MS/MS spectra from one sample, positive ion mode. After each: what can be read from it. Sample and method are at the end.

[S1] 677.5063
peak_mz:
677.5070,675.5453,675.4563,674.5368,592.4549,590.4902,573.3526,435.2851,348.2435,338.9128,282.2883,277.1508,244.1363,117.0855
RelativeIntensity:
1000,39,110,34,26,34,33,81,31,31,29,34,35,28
The ion is C37H70N2NaO7+. Another ion of the same compound would help confirm this. It comes off at 13.0 min.

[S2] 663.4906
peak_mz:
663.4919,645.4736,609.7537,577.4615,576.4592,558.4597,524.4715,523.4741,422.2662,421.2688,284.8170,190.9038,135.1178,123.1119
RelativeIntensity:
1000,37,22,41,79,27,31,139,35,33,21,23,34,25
[M+Na]+ of C36H68N2O7; a weak lead is CCCCCCCCCCCCCCCCC(=O)OC(CCCCCC)CCCCCCC(=O)NCC(=O)NC(CO)C(=O)O or something close to it. Class: Carboxylic acids and derivatives. Another ion of the same compound would help confirm this. It comes off at 12.7 min.
Peak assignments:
- 663.4919 C36H68N2NaO7+ (precursor)
- 577.4615 C34H61N2O5+
- 421.2688 C21H38N2NaO5+
- 135.1178 C10H15+

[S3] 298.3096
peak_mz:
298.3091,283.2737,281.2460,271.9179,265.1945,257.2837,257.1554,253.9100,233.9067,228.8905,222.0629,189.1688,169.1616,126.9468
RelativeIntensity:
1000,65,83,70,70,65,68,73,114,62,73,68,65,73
Ion formula probably C19H40NO+. A better scan would help confirm this. It comes off at 11.7 min.

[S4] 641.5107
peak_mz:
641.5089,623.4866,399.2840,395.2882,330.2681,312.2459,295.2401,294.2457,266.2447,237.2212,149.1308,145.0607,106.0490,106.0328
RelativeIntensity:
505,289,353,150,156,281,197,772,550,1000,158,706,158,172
Likely formula C36H68N2O7 ([M+H]+, ion C36H69N2O7+). Class: Carboxylic acids and derivatives. It comes off at 12.7 min.
Chance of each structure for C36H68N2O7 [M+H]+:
- 9% CC(C)CCCCCCCCCCCC(=O)OC(CCCCCCCCCCC(C)C)CC(=O)NCC(=O)NC(CO)C(=O)O
- 9% Topostin D (D640), CCCCCCCCCCCCCC(CC(=O)NCC(=O)NC(CO)C(=O)O)OC(=O)CCCCCCCCCCCC(C)C
- 5% NAGlySer 15:0/16:0, CCCCCCCCCCCCCCC(=O)OC(CCCCCCCC)CCCCCCC(=O)NCC(=O)NC(CO)C(=O)O
- 77% other
Peak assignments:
- 641.5089 C36H69N2O7+ (precursor)
- 399.2840 C21H39N2O5+
- 330.2681 C21H34N2O+•
- 312.2459 C22H32O+•
- 295.2401 C17H31N2O2+
- 237.2212 C16H29O+
- 145.0607 C5H9N2O3+
- 106.0490 C3H8NO3+

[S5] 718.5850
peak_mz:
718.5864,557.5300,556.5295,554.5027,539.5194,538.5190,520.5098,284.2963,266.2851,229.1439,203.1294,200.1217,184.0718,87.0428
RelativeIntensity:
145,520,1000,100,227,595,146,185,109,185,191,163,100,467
Likely formula C40H79NO9 ([M+H]+, ion C40H80NO9+). It comes off at 11.9 min.
Peak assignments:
- 718.5864 C40H80NO9+ (precursor)
- 557.5300 C38H69O2+
- 556.5295 C34H70NO4+
- 538.5190 C34H68NO3+
- 520.5098 C34H66NO2+
- 284.2963 C18H38NO+
- 266.2851 C18H36N+
- 229.1439 C12H21O4+
- 203.1294 C10H19O4+

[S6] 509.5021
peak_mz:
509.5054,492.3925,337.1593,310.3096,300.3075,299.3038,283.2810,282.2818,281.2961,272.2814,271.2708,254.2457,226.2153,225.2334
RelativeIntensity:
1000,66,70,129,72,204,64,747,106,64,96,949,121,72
The ion is C32H65N2O2+. It comes off at 13.3 min.

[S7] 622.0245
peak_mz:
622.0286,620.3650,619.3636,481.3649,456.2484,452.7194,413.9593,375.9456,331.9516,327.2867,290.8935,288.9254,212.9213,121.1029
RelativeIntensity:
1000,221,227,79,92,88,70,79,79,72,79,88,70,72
Unassigned. It comes off at 12.0 min.

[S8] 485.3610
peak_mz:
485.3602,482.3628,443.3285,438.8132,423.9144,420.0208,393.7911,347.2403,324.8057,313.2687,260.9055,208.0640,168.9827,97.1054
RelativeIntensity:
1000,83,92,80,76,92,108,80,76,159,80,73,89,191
Ion formula probably C29H50NaO4+. Another ion of the same compound would help confirm this. It comes off at 11.7 min.

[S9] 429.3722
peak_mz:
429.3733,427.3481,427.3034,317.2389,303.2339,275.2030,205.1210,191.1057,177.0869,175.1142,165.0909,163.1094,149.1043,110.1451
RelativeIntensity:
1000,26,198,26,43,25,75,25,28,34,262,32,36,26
Ion formula probably C29H49O2+. It comes off at 12.5 min.

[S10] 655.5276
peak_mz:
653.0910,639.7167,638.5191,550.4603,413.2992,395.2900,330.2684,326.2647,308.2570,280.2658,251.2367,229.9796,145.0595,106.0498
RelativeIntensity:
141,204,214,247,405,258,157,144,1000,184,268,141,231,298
Likely formula C37H70N2O7 ([M+H]+, ion C37H71N2O7+). Class: Carboxylic acids and derivatives. It comes off at 13.0 min.
Chance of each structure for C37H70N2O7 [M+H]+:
- 30% CC(C)CCCCCCCCCCCC(=O)OC(CCCCCCCCCCCC(C)C)CC(=O)NCC(=O)NC(CO)C(=O)O
- 29% NAGlySer 15:0/17:0, CCCCCCCCCCCCCCC(=O)OC(CCCCCCCC)CCCCCCCC(=O)NCC(=O)NC(CO)C(=O)O
- 6% CCCC(C)CCCCCCCCCC(CC(=O)NCC(=O)NC(CO)C(=O)O)OC(=O)CCCCCCCCCCCC(C)C
- 35% other
Peak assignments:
- 638.5191 C37H70N2O6+•
- 413.2992 C22H41N2O5+
- 395.2900 C22H39N2O4+
- 330.2684 C21H34N2O+•
- 308.2570 C19H34NO2+
- 280.2658 C18H34NO+
- 251.2367 C17H31O+
- 106.0498 C3H8NO3+

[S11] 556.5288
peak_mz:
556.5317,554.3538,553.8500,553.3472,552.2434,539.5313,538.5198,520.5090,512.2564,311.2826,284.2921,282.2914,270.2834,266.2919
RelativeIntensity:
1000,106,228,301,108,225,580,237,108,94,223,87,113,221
Ion formula probably C34H70NO4+. It comes off at 12.9 min.

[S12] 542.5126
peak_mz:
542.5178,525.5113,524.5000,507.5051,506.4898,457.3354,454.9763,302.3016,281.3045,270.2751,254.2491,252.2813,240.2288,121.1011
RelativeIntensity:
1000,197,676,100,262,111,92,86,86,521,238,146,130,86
Ion formula probably C33H68NO4+. It comes off at 12.5 min.

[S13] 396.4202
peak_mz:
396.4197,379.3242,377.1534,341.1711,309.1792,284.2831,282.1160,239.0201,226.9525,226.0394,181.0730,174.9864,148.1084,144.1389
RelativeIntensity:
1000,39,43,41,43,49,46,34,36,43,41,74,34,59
Ion formula probably C26H54NO+. A better scan would help confirm this. It comes off at 13.0 min.

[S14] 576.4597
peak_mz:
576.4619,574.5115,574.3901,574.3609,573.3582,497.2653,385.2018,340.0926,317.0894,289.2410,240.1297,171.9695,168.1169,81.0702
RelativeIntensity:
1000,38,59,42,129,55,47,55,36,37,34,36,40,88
The ion is C33H63NNaO5+. Another ion of the same compound would help confirm this. It comes off at 13.3 min.

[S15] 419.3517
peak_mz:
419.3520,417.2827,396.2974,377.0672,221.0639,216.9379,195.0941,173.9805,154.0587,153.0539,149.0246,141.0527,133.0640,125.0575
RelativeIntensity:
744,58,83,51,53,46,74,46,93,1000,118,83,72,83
Likely formula C27H46O3 ([M+H]+, ion C27H47O3+). Class: Prenol lipids. It comes off at 12.3 min.
Peak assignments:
- 419.3520 C27H47O3+ (precursor)
- 153.0539 C8H9O3+
- 133.0640 C9H9O+

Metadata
Organism or sample type: Mus musculus
Acquired on: maXis
Run details: material: feces
Study: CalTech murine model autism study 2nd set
